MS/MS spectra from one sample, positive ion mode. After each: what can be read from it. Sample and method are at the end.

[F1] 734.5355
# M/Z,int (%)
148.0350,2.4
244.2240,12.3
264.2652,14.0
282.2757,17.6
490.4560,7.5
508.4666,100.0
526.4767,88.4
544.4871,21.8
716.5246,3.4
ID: Ranked ion formulas (unconfirmed): C39H76NO11+ 0.74. If right, neutral C39H75NO11, [M+H]+. Assuming C39H76NO11+: peaks explained: 544.4871 C32H66NO5+, 526.4767 C32H64NO4+, 508.4666 C32H62NO3+, 490.4560 C32H60NO2+, 282.2757 C18H36NO+, 264.2652 C18H34N+, 244.2240 C14H30NO2+. Retention 655 s.

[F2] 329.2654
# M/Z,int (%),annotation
121.0999,36.7,C9H13+
123.0791,49.9,C8H11O+
123.1154,16.0,C9H15+
125.0947,44.6,C8H13O+
127.1103,21.9,C8H15O+
129.0167,17.1,
129.1260,16.9,C8H17O+
135.0791,17.2,C9H11O+ (C10H26O3 lost)
135.1153,20.1,C10H15+ (C9H22O4 lost)
139.1101,18.0,C9H15O+ (C10H22O3 lost)
141.0894,28.3,C8H13O2+ (C11H24O2 lost)
155.1047,27.6,C9H15O2+ (C10H22O2 lost)
155.1413,17.8,C10H19O+ (C9H18O3 lost)
187.1306,41.2,C10H19O3+ (C9H18O lost)
203.1253,40.6,C10H19O4+ (C9H18 lost)
247.2026,20.1,C17H27O+ (C2H10O3 lost)
261.2181,25.3,C18H29O+ (CH8O3 lost)
265.2130,100.0,C17H29O2+ (C2H8O2 lost)
269.1868,24.7,
279.2287,31.5,C18H31O2+ (CH6O2 lost)
297.1817,21.3,
297.2393,17.4,C18H33O3+ (CH4O lost)
ID: C19H37O4+; most likely C19H36O4 as [M+H]+. No structure assigned. Retention 621 s.

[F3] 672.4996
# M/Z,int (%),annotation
133.0843,21.0,
148.0173,4.9,
148.0230,8.0,C4H6NO5+
148.0292,8.8,
148.0354,18.4,
148.0419,7.5,
148.0477,9.4,
148.0537,7.0,
177.1101,9.5,
198.1825,12.2,C12H24NO+
266.2806,12.6,C18H36N+
273.7929,4.8,
284.2907,17.2,C18H38NO+
311.1229,8.6,
343.1277,22.2,
446.4298,6.7,C30H56NO+
459.2730,22.3,
464.4410,100.0,C30H58NO2+
482.4510,77.1,C30H60NO3+ (C7H10O6 lost)
543.1851,5.0,
631.2619,17.5,
655.3096,8.1,
ID: Tentative composition C37H70NO9+. This ion alone may not settle the call. Retention 746 s.

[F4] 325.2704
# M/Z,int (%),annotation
121.0998,40.4,C9H13+
123.1154,32.4,C9H15+
135.1153,36.5,C10H15+ (C10H22O3 lost)
137.1308,18.3,C10H17+ (C10H20O3 lost)
141.1256,13.3,C9H17O+ (C11H20O2 lost)
145.0993,14.2,C11H13+ (C9H24O3 lost)
147.1150,23.1,C11H15+ (C9H22O3 lost)
148.0315,13.9,
148.0386,15.5,
149.0943,15.3,C10H13O+ (C10H24O2 lost)
149.1307,30.1,C11H17+ (C9H20O3 lost)
163.1095,12.4,C11H15O+ (C9H22O2 lost)
163.1462,13.1,C12H19+ (C8H18O3 lost)
167.1411,28.5,C11H19O+ (C9H18O2 lost)
173.1302,12.8,C13H17+ (C7H20O3 lost)
177.1617,12.5,C13H21+ (C7H16O3 lost)
195.1719,65.1,C13H23O+ (C7H14O2 lost)
265.2491,14.6,C18H33O+ (C2H4O2 lost)
275.2330,19.6,C19H31O+ (CH6O2 lost)
284.2915,27.6,
293.2439,100.0,C19H33O2+ (CH4O lost)
325.2685,78.3,C20H37O3+ (precursor)
ID: C20H37O3+; most likely C20H36O3 as [M+H]+. No structure assigned. Retention 658 s.

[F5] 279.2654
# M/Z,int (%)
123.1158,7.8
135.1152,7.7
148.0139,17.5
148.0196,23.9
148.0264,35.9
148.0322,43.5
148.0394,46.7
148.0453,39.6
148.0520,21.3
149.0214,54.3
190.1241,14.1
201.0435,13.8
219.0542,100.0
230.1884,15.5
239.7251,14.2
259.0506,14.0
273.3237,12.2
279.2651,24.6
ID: Ion formula C19H35O+; adduct and structure open. This scan alone may not settle the call. Retention 695 s.

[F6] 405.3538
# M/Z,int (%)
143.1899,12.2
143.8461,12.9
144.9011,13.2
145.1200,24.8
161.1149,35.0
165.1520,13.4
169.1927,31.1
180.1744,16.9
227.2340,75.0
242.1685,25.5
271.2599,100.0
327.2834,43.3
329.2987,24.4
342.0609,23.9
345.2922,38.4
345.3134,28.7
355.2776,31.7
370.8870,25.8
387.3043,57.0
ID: By mass alone: 169.1927 C12H25+, 161.1149 C8H17O3+. Retention 679 s.

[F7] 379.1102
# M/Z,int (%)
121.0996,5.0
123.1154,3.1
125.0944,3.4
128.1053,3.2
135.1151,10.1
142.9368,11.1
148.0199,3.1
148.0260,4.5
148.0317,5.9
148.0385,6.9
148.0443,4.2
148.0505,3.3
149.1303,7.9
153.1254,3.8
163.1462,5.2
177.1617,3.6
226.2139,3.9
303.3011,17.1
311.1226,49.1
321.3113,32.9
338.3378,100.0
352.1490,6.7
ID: By mass alone: 163.1462 C12H19+, 149.1303 C11H17+, 135.1151 C10H15+. Retention 743 s.

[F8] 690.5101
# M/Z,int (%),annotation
181.1562,3.3,
198.1823,5.6,C12H24NO+
214.1611,2.4,
216.1927,4.3,C12H26NO2+
266.2810,10.8,C18H36N+
284.2913,20.6,C18H38NO+
285.7986,2.4,
292.0926,2.7,
302.3007,4.3,
337.3824,2.5,
346.0139,2.5,
429.6566,2.4,
449.8519,2.6,
464.4408,22.7,C30H58NO2+
482.4511,100.0,C30H60NO3+
500.4617,79.7,C30H62NO4+ (C7H10O6 lost)
518.1919,2.4,
580.1881,2.5,
581.6251,2.4,
595.7509,2.7,
672.4974,5.8,C37H70NO9+ (H2O lost)
690.5106,43.9,C37H72NO10+ (precursor)
ID: Likely the lipid HexCer 31:1;O4 (C37H71NO10, [M+H]+). Retention 718 s.

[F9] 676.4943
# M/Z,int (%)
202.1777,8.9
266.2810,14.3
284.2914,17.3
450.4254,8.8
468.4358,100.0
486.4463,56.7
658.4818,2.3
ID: Ranked ion formulas (unconfirmed): C36H70NO10+ 0.40. Retention 724 s.

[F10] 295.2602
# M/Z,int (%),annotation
121.0998,30.6,C9H13+ (C10H22O2 lost)
123.1155,20.2,C9H15+ (C10H20O2 lost)
133.0996,34.6,C10H13+ (C9H22O2 lost)
135.1153,31.9,C10H15+ (C9H20O2 lost)
137.0945,13.4,C9H13O+ (C10H22O lost)
137.1307,13.0,C10H17+ (C9H18O2 lost)
147.1150,32.1,C11H15+ (C8H20O2 lost)
149.1306,33.9,C11H17+ (C8H18O2 lost)
151.1099,17.6,C10H15O+ (C9H20O lost)
151.1464,11.4,C11H19+ (C8H16O2 lost)
161.1305,29.5,C12H17+ (C7H18O2 lost)
163.1461,24.1,C12H19+ (C7H16O2 lost)
165.1253,12.2,C11H17O+ (C8H18O lost)
175.1460,25.8,
179.1409,10.5,C12H19O+ (C7H16O lost)
189.1615,15.8,
217.1923,11.8,C16H25+ (C3H10O2 lost)
221.2238,11.7,C16H29+ (C3H6O2 lost)
245.2233,100.0,C18H29+ (CH6O2 lost)
263.1980,12.6,
263.2337,79.1,C18H31O+ (CH4O lost)
277.2131,15.3,
ID: C19H35O2+; most likely C19H34O2 as [M+H]+. No structure assigned. Retention 626 s.

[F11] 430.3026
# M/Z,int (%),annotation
120.0543,74.6,C6H6N3+
121.0997,7.0,C9H13+
123.1154,10.1,C9H15+
125.0945,10.3,C8H13O+
134.0696,7.1,C7H8N3+
135.1151,8.0,C10H15+
141.1257,28.4,C9H17O+
203.1251,8.1,
230.1512,11.8,C15H20NO+
244.1304,8.5,C15H18NO2+ (C10H22N2O lost)
246.1458,7.7,C15H20NO2+ (C10H20N2O lost)
279.2285,25.1,C18H31O2+ (C7H9N3O lost)
331.2233,8.4,C21H31O3+ (C4H9N3 lost)
363.2487,15.1,
363.2857,7.7,C23H39O3+ (C2HN3 lost)
370.2696,45.4,C24H36NO2+ (CH4N2O lost)
389.2258,32.6,
389.2596,18.1,
398.2758,16.4,C24H36N3O2+ (CH4O lost)
402.2957,14.9,
412.2512,7.0,
430.3011,100.0,C25H40N3O3+ (precursor)
ID: C25H40N3O3+; most likely C25H39N3O3 as [M+H]+. No structure assigned. Retention 624 s.

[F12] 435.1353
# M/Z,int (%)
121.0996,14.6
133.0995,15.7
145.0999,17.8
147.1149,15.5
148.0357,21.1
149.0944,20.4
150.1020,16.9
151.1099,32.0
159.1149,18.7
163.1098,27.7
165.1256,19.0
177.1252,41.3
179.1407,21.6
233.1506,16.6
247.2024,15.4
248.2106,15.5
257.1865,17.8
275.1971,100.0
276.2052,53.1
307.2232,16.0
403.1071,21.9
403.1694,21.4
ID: By mass alone: 165.1256 C11H17O+, 163.1098 C11H15O+, 159.1149 C12H15+, 151.1099 C10H15O+, 149.0944 C10H13O+, 147.1149 C11H15+, 145.0999 C11H13+, 133.0995 C10H13+, 121.0996 C9H13+. Retention 643 s.

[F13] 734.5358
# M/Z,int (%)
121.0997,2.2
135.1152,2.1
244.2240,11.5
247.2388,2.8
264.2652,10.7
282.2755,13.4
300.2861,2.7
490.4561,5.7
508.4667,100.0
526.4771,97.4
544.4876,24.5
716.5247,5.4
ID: Ranked ion formulas (unconfirmed): C39H76NO11+ 0.42. Retention 692 s.

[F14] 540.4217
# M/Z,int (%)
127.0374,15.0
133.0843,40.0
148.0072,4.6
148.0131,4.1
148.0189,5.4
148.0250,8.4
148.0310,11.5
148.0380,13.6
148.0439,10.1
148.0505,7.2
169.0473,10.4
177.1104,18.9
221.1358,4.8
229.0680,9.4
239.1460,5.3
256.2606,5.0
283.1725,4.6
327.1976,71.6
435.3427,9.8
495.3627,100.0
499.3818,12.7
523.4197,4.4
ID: Neutral losses: C2H7N to 495.3627. By mass alone: 133.0843 C6H13O3+, 127.0374 C6H7O3+. Often a marker: 133.0843 (polyethylene glycol unit); isomers are possible. Retention 735 s.

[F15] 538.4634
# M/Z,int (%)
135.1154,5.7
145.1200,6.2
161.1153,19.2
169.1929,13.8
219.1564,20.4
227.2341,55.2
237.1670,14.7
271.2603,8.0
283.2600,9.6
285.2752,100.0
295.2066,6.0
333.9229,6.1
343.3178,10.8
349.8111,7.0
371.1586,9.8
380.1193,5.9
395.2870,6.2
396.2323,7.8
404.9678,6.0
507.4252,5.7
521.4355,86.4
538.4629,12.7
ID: Neutral losses: NH3 to 521.4355. By mass alone: 169.1929 C12H25+, 161.1153 C8H17O3+, 135.1154 C10H15+. Retention 712 s.

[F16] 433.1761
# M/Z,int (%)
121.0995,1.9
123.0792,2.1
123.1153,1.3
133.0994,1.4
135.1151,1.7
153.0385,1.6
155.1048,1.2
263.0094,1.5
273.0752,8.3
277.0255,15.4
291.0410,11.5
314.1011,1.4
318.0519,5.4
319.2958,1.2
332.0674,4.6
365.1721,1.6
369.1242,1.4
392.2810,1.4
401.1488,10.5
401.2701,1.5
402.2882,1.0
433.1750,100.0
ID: Neutral losses: CH4O to 401.1488. By mass alone: 155.1048 C9H15O2+, 135.1151 C10H15+, 133.0994 C10H13+, 123.1153 C9H15+, 123.0792 C8H11O+, 121.0995 C9H13+. Ranked ion formulas (unconfirmed): C22H27ClFN4O2+ 0.15. Retention 638 s.

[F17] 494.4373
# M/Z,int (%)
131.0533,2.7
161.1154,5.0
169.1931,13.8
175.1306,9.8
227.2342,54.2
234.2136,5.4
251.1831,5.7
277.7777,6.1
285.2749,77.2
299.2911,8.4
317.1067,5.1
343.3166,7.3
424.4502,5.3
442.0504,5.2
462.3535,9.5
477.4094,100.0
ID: Neutral losses: NH3 to 477.4094. By mass alone: 169.1931 C12H25+. Retention 719 s.

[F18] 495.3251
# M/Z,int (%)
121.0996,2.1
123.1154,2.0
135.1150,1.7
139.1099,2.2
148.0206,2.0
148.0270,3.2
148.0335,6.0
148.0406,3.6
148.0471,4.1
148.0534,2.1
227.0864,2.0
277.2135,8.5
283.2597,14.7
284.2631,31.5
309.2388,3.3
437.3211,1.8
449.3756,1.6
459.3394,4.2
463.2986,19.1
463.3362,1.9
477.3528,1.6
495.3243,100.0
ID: Neutral losses: CH4O to 463.2986. By mass alone: 139.1099 C9H15O+, 135.1150 C10H15+, 123.1154 C9H15+, 121.0996 C9H13+. Retention 678 s.

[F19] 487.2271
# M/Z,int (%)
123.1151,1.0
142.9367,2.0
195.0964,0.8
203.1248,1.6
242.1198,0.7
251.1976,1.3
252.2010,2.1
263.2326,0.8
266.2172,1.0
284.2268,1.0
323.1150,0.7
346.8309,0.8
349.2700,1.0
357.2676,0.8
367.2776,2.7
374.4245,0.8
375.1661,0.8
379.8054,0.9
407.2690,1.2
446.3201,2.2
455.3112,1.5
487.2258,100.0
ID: By mass alone: 123.1151 C9H15+. Retention 677 s.

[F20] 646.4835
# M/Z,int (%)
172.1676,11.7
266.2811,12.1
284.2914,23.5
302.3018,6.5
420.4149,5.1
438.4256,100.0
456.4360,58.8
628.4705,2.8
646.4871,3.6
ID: Ranked ion formulas (unconfirmed): C35H68NO9+ 0.83. If right, neutral C35H67NO9, [M+H]+. Assuming C35H68NO9+: fragment formulas: 456.4360 C28H58NO3+, 438.4256 C28H56NO2+, 420.4149 C28H54NO+, 302.3018 C18H40NO2+, 284.2914 C18H38NO+, 266.2811 C18H36N+, 172.1676 C10H22NO+. Retention 711 s.

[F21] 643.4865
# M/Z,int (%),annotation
133.0844,10.4,
148.0173,2.4,
148.0237,4.0,
148.0302,4.5,
148.0373,7.6,
148.0438,3.3,
148.0504,3.3,
148.0568,2.7,
177.1095,4.5,
205.1044,2.5,
327.2860,2.0,
333.2119,2.1,
333.2359,100.0,C19H34NaO3+
416.2498,2.9,
515.3263,5.2,
535.2277,2.4,
567.2545,2.8,
598.4545,3.7,
599.2785,11.3,
ID: Tentatively the lipid FA 18:2;O methyl ester (C19H34O3, [2M+Na]+). This ion alone may not settle the call. Retention 645 s.

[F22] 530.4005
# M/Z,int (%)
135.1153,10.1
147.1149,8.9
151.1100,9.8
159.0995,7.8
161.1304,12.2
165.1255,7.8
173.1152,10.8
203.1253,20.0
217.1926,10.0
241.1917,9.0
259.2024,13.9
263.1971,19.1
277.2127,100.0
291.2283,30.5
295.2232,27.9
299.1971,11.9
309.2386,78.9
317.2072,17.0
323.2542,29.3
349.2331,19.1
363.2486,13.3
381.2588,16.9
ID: Ranked ion formulas (unconfirmed): C29H56NO7+ 0.50. Assuming C29H56NO7+: peaks explained: 323.2542 C20H35O3+, 309.2386 C19H33O3+, 295.2232 C18H31O3+, 291.2283 C19H31O2+, 277.2127 C18H29O2+, 263.1971 C17H27O2+, 259.2024 C18H27O+, 241.1917 C18H25+, 217.1926 C16H25+, 203.1253 C10H19O4+, 173.1152 C9H17O3+, 165.1255 C11H17O+, 161.1304 C12H17+, 159.0995 C8H15O3+, 151.1100 C10H15O+, 147.1149 C11H15+, 135.1153 C10H15+. Retention 664 s.

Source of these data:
Listed for the study as a whole: Synechococcus, environmental samples
Instrument: Orbitrap Fusion
Preparation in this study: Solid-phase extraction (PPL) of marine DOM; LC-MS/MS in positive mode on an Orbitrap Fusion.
Method: positive mode MS2, Orbitrap Fusion
Material: algal extract diluted in marine DOM
Title: DOM Interlab-LCMS 2021 - lab20
Repository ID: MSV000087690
